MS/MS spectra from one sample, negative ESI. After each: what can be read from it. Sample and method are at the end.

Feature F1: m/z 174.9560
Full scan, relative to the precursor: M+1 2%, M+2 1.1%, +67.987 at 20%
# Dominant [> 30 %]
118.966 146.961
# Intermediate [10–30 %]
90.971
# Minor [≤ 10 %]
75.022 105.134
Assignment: Likely calcium adduct ion: CaC3H3O6-. Observed at 4.8 min. CE 35.

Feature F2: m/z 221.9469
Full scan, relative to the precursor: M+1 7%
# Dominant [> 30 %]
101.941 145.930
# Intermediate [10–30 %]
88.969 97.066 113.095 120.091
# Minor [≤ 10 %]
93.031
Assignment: Likely metal adduct ion. Observed at 4.9 min. CE 35.

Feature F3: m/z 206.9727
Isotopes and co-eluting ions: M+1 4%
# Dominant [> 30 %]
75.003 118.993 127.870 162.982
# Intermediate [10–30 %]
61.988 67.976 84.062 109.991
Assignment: Likely inorganic or metal-containing ion. A better scan would help confirm this. Observed at 4.8 min. CE 35.

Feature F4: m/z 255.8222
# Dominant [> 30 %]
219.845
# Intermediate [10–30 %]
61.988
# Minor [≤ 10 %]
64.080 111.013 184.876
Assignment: Likely inorganic or metal-containing ion. A better scan would help confirm this. Observed at 4.8 min. CE 35.

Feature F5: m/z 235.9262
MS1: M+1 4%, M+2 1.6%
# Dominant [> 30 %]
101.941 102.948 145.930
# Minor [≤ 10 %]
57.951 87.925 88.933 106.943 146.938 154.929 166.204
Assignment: Likely inorganic or metal-containing ion. Observed at 4.9 min. CE 35.

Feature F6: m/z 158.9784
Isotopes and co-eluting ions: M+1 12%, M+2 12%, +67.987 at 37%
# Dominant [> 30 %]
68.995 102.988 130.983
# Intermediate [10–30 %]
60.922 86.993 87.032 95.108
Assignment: Likely magnesium adduct ion: MgC3H3O6-. Observed at 4.8 min. CE 35.

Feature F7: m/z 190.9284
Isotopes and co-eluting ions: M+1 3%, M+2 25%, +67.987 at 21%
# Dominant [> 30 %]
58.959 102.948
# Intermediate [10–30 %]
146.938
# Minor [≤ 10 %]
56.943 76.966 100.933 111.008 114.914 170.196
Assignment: Likely inorganic or metal-containing ion. Observed at 4.8 min. CE 35.

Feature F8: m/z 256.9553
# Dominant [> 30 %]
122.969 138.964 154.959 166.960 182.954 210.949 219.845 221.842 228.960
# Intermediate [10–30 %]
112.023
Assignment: Likely inorganic or metal-containing ion. Observed at 4.9 min. CE 35.

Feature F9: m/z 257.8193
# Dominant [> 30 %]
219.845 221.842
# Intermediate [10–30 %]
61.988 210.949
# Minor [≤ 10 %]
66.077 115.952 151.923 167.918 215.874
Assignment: Likely inorganic or metal-containing ion. Observed at 4.8 min. CE 35.

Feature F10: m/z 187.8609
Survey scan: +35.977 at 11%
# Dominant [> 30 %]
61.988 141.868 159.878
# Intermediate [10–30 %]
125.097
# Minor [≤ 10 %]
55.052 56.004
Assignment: Likely inorganic or metal-containing ion. Observed at 4.8 min. CE 35.

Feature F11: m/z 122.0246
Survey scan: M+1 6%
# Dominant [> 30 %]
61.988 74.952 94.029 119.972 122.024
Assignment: Likely inorganic or metal-containing ion. Observed at 4.9 min. CE 35.

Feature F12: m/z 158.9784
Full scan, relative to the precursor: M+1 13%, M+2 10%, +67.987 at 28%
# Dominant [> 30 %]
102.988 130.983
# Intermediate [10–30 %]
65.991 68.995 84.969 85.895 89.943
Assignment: Likely magnesium adduct ion: MgC3H3O6-. A better scan would help confirm this. Observed at 4.9 min. CE 35.

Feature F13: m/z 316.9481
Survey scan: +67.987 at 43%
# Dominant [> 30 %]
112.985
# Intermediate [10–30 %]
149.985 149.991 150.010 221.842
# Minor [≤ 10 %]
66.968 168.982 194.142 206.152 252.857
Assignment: Likely inorganic or metal-containing ion. Observed at 4.9 min. CE 35.

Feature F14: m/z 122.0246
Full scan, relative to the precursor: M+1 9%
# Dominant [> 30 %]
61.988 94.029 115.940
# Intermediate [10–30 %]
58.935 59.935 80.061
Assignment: Likely inorganic or metal-containing ion. Observed at 4.8 min. CE 35.

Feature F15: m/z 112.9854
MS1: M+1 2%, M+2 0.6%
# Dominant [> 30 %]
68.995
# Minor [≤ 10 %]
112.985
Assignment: Precursor loses CO2 to 68.995. Tentatively Trifluoroacetic acid, O=C(O)C(F)(F)F (C2HF3O2, [M-H]-). Class: Carboxylic acids and derivatives. Observed at 4.8 min. CE 35.
Possible structures for C2HF3O2 [M-H]- (probability): 51% Trifluoroacetic acid, O=C(O)C(F)(F)F; 49% other

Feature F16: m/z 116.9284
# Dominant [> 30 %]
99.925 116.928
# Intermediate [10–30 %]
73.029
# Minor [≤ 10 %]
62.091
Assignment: Likely inorganic or metal-containing ion. A better scan would help confirm this. Observed at 4.9 min. CE 35.

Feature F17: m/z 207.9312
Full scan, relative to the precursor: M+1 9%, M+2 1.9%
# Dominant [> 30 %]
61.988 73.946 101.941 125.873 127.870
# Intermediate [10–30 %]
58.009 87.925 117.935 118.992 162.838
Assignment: Likely inorganic or metal-containing ion. Observed at 4.9 min. CE 35.

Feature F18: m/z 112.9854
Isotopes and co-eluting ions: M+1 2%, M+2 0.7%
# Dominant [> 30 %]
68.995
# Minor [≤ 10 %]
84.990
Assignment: Precursor loses CO2 to 68.995. Tentatively Trifluoroacetic acid, O=C(O)C(F)(F)F (C2HF3O2, [M-H]-). Observed at 4.9 min. CE 35.
Possible structures for C2HF3O2 [M-H]- (probability): 51% Trifluoroacetic acid, O=C(O)C(F)(F)F; 49% other

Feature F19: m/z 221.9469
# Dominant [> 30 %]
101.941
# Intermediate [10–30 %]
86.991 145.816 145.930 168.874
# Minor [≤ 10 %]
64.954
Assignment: Likely inorganic or metal-containing ion. Observed at 4.8 min. CE 35.

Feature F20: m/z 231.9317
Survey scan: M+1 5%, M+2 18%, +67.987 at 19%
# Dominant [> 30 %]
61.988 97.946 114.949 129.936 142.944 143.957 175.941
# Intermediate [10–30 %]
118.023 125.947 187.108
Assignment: Likely inorganic or metal-containing ion. Observed at 4.9 min. CE 35.

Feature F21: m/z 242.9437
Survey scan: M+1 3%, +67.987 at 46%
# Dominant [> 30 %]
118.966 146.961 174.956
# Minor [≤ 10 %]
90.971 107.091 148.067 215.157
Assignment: Likely inorganic or metal-containing ion. Observed at 4.8 min. CE 35.

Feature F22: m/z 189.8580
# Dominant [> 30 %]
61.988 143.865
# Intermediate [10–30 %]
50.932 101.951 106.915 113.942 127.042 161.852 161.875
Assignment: Likely inorganic or metal-containing ion. Observed at 4.8 min. CE 35.

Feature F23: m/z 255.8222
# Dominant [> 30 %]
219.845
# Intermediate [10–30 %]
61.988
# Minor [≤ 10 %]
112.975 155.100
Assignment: Likely inorganic or metal-containing ion. Observed at 4.9 min. CE 35.

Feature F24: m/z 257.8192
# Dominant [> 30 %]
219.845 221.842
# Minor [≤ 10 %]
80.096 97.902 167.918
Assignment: Likely inorganic or metal-containing ion. Observed at 4.9 min. CE 35.

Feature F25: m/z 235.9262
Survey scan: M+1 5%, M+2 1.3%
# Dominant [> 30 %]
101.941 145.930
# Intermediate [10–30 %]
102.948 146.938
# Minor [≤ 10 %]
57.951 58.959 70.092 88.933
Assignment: Likely inorganic or metal-containing ion. Observed at 4.8 min. CE 35.

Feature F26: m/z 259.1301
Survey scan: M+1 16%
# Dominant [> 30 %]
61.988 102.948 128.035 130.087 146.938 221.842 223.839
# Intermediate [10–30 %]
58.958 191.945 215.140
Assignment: Precursor loses CO2 to 215.140, C5H7NO3 to 130.087. Main product ions: 215.140 C10H19N2O3-, 130.087 C6H12NO2-, 128.035 C5H6NO3-. The ion is C11H19N2O5-. Much of the strong signal is not assigned to this ion. Observed at 4.9 min. CE 35.

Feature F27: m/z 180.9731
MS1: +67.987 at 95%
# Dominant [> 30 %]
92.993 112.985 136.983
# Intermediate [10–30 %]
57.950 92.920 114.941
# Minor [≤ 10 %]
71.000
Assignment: Likely inorganic or metal-containing ion. Observed at 4.8 min. CE 35.

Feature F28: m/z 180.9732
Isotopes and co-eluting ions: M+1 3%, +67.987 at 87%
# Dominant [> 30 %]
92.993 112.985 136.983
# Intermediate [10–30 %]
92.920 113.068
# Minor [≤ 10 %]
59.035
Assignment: Likely inorganic or metal-containing ion. Observed at 4.9 min. CE 35.

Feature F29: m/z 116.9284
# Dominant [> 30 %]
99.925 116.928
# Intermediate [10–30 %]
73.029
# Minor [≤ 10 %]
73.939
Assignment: Likely inorganic or metal-containing ion. A better scan would help confirm this. Observed at 4.8 min. CE 35.

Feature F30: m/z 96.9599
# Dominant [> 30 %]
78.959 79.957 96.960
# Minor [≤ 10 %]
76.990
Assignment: Likely inorganic or metal-containing ion. A better scan would help confirm this. Observed at 4.9 min. CE 35.

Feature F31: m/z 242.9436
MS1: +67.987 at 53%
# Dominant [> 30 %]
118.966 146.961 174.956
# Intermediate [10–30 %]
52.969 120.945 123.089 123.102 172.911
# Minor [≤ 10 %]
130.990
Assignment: Likely inorganic or metal-containing ion. A better scan would help confirm this. Observed at 4.9 min. CE 35.

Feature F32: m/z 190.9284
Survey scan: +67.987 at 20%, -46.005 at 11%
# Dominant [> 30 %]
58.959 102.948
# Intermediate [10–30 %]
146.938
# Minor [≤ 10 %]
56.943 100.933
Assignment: Likely inorganic or metal-containing ion. Observed at 4.9 min. CE 35.

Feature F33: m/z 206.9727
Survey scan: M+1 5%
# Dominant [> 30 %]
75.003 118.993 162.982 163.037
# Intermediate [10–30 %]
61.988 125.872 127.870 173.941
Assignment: Likely inorganic or metal-containing ion. A better scan would help confirm this. Observed at 4.9 min. CE 35.

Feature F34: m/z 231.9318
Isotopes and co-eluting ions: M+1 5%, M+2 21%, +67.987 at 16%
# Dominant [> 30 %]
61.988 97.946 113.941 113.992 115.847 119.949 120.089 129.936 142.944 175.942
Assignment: Likely inorganic or metal-containing ion. Observed at 4.8 min. CE 35.

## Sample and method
Organism or sample type: Vibrio cholerae
MS platform: Thermo Fusion Orbitrap
Material: bacterial cells
Method: rp neg
Strain: N16961 background
Sample: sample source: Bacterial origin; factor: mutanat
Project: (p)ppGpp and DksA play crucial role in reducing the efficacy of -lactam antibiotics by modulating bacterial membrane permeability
